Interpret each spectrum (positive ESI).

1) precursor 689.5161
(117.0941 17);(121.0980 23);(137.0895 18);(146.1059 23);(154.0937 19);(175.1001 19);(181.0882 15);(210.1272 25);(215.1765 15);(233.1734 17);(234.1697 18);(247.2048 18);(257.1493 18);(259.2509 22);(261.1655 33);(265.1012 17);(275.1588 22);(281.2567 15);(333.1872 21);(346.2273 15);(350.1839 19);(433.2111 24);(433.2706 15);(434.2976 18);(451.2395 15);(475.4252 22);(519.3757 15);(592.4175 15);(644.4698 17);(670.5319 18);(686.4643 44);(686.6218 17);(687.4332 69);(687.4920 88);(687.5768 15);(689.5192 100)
Ion formula C36H74NaO10+; adduct and structure open. Another ion of the same compound would help confirm this. Some main peaks are unassigned, so the spectrum may be mixed. tR 8.5 min.

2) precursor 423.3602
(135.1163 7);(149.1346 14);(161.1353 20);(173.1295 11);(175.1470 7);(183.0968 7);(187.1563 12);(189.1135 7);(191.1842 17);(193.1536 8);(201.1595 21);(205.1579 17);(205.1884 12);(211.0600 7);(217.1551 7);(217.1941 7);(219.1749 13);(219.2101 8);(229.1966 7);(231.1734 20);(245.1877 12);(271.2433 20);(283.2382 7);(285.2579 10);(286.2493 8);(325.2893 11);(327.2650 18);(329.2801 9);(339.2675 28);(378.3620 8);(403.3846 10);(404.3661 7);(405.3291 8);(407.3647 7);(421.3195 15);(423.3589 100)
Best ion formula, uncertain: C30H47O+. tR 8.4 min.

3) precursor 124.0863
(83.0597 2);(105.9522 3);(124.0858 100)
Best ion formula, uncertain: C6H10N3+. A better scan would help confirm this. tR 8.4 min.

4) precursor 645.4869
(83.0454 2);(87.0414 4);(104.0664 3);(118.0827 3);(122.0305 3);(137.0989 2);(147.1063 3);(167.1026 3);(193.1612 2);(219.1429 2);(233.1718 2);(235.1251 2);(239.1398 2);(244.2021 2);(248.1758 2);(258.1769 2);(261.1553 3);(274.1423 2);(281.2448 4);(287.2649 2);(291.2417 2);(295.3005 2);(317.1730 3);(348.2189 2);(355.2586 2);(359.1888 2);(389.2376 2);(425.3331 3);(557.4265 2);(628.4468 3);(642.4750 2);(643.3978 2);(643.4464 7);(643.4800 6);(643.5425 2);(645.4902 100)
Best ion formula, uncertain: C34H70NaO9+. Another ion of the same compound would help confirm this. tR 8.5 min.

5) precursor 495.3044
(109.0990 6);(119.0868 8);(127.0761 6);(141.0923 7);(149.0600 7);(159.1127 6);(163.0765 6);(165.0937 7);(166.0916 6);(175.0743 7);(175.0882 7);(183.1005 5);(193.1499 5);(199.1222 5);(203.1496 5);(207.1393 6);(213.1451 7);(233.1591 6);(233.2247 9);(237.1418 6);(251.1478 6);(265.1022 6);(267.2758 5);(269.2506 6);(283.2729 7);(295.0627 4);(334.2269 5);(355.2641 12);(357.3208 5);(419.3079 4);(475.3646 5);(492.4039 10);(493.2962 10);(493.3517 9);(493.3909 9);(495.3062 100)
Best ion formula, uncertain: C24H48O8P+. A better scan would help confirm this. tR 8.5 min.

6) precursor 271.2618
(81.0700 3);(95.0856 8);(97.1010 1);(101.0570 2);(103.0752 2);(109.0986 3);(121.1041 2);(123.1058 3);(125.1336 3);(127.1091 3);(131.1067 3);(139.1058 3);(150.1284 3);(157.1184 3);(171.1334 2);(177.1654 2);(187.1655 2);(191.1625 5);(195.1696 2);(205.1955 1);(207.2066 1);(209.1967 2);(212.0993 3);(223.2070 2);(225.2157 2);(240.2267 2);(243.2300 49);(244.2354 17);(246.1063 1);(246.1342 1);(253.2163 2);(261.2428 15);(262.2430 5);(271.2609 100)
Ion C17H35O2+, likely [M+H]+ of C17H34O2; structure open. Likely class: Fatty Acyls. (p = 0.93). tR 8.5 min.
Possible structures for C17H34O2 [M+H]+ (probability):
Ethyl pentadecanoate, CCCCCCCCCCCCCCC(=O)OCC (30%)
not listed (70%)
Assigned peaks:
271.2609 C17H35O2+ (precursor)
243.2300 C15H31O2+
131.1067 C7H15O2+
103.0752 C5H11O2+
95.0856 C7H11+
81.0700 C6H9+

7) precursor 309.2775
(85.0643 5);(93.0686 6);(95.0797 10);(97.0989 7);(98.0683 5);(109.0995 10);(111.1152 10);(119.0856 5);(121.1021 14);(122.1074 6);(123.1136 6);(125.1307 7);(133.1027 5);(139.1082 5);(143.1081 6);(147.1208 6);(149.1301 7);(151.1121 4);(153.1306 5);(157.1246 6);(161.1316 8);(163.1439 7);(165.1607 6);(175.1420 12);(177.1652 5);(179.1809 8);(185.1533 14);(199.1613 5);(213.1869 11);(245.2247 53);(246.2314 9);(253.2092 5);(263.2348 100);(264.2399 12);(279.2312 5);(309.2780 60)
Ion C20H37O2+, likely [M+H]+ of C20H36O2; structure open. Likely class: Fatty Acyls. (p = 0.83). tR 8.5 min.
Assigned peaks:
309.2780 C20H37O2+ (precursor)
279.2312 C18H31O2+
263.2348 C18H31O+
245.2247 C18H29+
185.1533 C11H21O2+
161.1316 C12H17+
151.1121 C10H15O+
125.1307 C9H17+
119.0856 C9H11+
111.1152 C8H15+
109.0995 C8H13+
93.0686 C7H9+
85.0643 C5H9O+

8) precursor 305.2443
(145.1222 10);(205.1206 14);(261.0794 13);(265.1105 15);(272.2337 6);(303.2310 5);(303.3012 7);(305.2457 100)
Best ion formula, uncertain: C20H33O2+. A better scan would help confirm this. tR 8.4 min.

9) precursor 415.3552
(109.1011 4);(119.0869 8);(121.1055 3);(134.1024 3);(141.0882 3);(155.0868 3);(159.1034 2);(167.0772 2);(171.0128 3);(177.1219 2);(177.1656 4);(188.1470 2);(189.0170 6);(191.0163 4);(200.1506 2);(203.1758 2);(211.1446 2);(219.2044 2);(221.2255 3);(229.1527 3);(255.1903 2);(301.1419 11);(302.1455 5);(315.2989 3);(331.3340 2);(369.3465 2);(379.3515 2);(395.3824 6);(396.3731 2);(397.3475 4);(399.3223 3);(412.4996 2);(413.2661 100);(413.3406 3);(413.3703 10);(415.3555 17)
Best ion formula, uncertain: C28H47O2+. A better scan would help confirm this. Some main peaks are unassigned, so the spectrum may be mixed. tR 8.4 min.

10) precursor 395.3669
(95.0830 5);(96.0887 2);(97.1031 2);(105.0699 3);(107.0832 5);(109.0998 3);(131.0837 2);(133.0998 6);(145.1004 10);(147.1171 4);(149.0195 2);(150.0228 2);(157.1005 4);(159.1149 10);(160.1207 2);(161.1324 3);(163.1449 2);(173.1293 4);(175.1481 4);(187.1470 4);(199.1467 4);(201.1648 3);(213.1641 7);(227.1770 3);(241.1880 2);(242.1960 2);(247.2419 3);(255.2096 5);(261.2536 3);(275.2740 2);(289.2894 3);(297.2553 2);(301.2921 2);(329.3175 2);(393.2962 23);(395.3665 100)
Ion formula C29H47+; adduct and structure open. A better scan would help confirm this. (p = 0.93). tR 8.4 min.
Assigned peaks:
395.3665 C29H47+ (precursor)
329.3175 C24H41+
297.2553 C22H33+
289.2894 C21H37+
275.2740 C20H35+
255.2096 C19H27+
247.2419 C18H31+
227.1770 C17H23+
213.1641 C16H21+
199.1467 C15H19+
187.1470 C14H19+
175.1481 C13H19+
161.1324 C12H17+
157.1005 C12H13+
147.1171 C11H15+
145.1004 C11H13+
133.0998 C10H13+
109.0998 C8H13+
105.0699 C8H9+

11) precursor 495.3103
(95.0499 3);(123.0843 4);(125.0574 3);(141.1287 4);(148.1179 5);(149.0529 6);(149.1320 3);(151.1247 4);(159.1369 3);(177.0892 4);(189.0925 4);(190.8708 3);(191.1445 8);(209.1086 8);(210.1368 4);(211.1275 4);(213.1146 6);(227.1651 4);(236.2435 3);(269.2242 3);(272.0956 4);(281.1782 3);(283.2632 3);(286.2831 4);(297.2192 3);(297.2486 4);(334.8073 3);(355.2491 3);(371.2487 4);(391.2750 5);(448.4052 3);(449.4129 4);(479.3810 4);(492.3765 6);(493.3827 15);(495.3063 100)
Best ion formula, uncertain: C24H48O8P+. A better scan would help confirm this. tR 8.6 min.

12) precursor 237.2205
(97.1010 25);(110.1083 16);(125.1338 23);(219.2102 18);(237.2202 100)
Ion C16H29O+, likely [M+H]+ of C16H28O; structure open. (p = 0.76). tR 8.4 min.
Possible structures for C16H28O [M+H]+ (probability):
1-ethenyl-3,5-dimethyl-13-oxabicyclo[10.1.0]tridecane, C=CC12CC(C)CC(C)CCCCCCC1O2 (9%)
17-oxabicyclo[11.3.1]heptadec-1(16)-ene, C1=C2CCCCCCCCCCCC(CC1)O2 (4%)
CC1=CCC(CC2CC(O)CCC2C)C1(C)C (4%)
2-(2-bicyclo[2.2.1]heptanyl)-1-(1-methylcyclohexyl)ethanol, CC1(C(O)CC2CC3CCC2C3)CCCCC1 (3%)
not listed (80%)
Assigned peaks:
237.2202 C16H29O+ (precursor)
219.2102 C16H27+
97.1010 C7H13+

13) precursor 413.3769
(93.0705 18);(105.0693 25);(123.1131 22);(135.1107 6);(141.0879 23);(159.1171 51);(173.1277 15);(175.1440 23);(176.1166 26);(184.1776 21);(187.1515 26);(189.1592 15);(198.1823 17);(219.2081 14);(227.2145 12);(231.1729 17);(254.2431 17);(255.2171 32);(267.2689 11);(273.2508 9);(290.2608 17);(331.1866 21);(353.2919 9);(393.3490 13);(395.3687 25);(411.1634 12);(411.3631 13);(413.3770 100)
Ion formula C29H49O+; adduct and structure open. tR 8.5 min.

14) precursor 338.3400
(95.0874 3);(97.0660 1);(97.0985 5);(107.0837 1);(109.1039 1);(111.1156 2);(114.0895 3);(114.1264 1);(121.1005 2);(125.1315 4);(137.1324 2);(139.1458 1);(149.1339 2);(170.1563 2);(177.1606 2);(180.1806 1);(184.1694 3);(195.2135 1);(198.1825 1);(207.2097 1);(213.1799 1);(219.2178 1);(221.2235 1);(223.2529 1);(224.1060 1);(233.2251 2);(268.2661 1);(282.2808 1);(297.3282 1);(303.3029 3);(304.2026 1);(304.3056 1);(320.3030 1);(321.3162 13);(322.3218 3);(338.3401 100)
Likely the lipid FA 22:1 amide (C22H43NO, [M+H]+). (p = 0.75). tR 8.4 min.
Assigned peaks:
338.3401 C22H44NO+ (precursor)
321.3162 C22H41O+
303.3029 C22H39+
207.2097 C15H27+
184.1694 C11H22NO+
137.1324 C10H17+
125.1315 C9H17+
121.1005 C9H13+
114.1264 C7H16N+
111.1156 C8H15+

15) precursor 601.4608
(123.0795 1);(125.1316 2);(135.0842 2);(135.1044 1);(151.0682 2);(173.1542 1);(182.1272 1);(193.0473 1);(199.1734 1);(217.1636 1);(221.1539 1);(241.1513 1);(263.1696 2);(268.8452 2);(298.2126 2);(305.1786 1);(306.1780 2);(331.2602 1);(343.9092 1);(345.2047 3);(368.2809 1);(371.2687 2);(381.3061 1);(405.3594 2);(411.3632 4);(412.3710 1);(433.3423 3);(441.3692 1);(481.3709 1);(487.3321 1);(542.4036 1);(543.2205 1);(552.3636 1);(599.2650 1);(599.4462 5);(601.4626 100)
Best ion formula, uncertain: C32H66NaO8+. Another ion of the same compound would help confirm this. tR 8.5 min.

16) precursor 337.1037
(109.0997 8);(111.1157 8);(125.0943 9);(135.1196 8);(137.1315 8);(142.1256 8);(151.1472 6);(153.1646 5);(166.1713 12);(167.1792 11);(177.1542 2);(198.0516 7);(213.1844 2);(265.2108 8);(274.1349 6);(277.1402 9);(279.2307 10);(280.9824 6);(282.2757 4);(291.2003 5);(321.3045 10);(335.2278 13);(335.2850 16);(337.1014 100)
Best ion formula, uncertain: C18H18NaO5+. A better scan would help confirm this. tR 8.5 min.

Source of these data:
Source: Homo sapiens
Acquired on: maXis
Preparation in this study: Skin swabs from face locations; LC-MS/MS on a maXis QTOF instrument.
Time: day 1, 24 hours after first use
Material: facial skin swab
Treatment: Colgate facial cleanser
Project: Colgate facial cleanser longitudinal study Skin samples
Tags: Facial cleanser, skin, temporal
